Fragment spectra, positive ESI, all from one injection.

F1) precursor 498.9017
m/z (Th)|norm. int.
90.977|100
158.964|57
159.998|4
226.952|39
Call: Reads as salt cluster ion (C7H3O10F6Na6+). Confidence 0.96. Observed at 13.1 min.

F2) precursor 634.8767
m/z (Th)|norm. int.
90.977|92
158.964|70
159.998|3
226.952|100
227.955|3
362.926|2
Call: Reads as inorganic or metal-containing ion. Confidence 0.80. Observed at 13.1 min.

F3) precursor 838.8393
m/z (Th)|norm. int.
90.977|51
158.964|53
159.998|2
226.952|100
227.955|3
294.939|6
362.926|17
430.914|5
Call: Reads as salt cluster ion (C12H8O20F6Na11+). A better scan would help confirm this. Confidence 0.88. Observed at 13.1 min.

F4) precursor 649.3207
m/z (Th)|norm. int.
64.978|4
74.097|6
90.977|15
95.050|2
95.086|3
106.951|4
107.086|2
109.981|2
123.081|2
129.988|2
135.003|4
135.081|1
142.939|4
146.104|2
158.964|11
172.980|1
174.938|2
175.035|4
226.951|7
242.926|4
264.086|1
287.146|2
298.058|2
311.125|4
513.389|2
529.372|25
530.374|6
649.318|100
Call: Fragments with one fitting formula: 135.081 C9H11O+, 107.086 C8H11+. Observed at 13.1 min.

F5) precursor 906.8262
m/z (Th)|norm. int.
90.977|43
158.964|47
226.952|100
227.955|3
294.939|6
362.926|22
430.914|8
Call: Reads as salt cluster ion (C13H13O26Na14+). A better scan would help confirm this. Confidence 0.88. Observed at 13.1 min.

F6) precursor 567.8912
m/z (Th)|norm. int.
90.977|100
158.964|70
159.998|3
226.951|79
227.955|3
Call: Reads as inorganic or metal-containing ion. Confidence 0.80. Observed at 13.1 min.

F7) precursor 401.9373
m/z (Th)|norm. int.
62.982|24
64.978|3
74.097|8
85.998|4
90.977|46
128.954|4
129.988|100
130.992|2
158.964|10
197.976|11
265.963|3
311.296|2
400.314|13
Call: Reads as inorganic or metal-containing ion. Confidence 0.80. Observed at 13.2 min.

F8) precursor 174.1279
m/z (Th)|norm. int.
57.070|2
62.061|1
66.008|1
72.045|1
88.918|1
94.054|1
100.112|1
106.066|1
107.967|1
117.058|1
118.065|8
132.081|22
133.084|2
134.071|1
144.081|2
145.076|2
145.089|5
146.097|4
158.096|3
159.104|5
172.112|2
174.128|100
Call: Fragments: 132.081 C9H10N+, 118.065 C8H8N+. [M+H]+ of C12H15N; probably 2,2,4-Trimethyl-1,2-dihydroquinoline, CC1=CC(C)(C)Nc2ccccc21 or a near isomer. Class: Quinolines and derivatives. Confidence 0.71. Observed at 13.2 min.
Chance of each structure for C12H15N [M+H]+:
- 2,2,4-Trimethyl-1,2-dihydroquinoline, CC1=CC(C)(C)Nc2ccccc21, p=47%
- something else, p=53%

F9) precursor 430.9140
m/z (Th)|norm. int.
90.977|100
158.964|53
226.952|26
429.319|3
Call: Reads as salt cluster ion (C6H6O12Na7+). Confidence 0.84. Observed at 13.2 min.

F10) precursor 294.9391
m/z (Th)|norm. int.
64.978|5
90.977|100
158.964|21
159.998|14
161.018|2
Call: Reads as inorganic or metal-containing ion. Confidence 0.80. Observed at 13.2 min.

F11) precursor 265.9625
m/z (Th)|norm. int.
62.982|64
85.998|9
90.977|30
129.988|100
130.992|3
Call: Reads as inorganic or metal-containing ion. Confidence 0.80. Observed at 13.2 min.

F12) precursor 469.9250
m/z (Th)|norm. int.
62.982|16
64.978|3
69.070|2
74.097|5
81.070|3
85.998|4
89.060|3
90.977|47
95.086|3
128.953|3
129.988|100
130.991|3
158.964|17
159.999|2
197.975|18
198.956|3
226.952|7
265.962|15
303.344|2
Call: Reads as inorganic or metal-containing ion. Confidence 0.80. Observed at 13.2 min.

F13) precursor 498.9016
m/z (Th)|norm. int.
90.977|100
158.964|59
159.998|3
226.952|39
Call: Reads as salt cluster ion (C7H3O10F6Na6+). Confidence 0.96. Observed at 13.2 min.

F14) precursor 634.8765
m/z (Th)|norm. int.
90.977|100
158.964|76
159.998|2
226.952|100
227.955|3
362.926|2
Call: Reads as inorganic or metal-containing ion. Confidence 0.80. Observed at 13.2 min.

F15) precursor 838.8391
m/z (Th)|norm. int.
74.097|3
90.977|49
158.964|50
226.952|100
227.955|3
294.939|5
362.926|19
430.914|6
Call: Reads as salt cluster ion (C12H8O20F6Na11+). A better scan would help confirm this. Confidence 0.88. Observed at 13.2 min.

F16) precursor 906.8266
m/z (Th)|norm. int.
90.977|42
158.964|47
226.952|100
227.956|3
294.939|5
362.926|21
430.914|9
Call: Reads as salt cluster ion (C13H13O26Na14+). A better scan would help confirm this. Confidence 0.88. Observed at 13.2 min.

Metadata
Mass spectrometer: Q Exactive HF
Preparation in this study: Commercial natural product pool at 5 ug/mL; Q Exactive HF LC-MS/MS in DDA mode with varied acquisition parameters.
This injection: material: commercial natural products pool; method: DDA, isolation window setting 4; dose: 5 ug/mL
Study: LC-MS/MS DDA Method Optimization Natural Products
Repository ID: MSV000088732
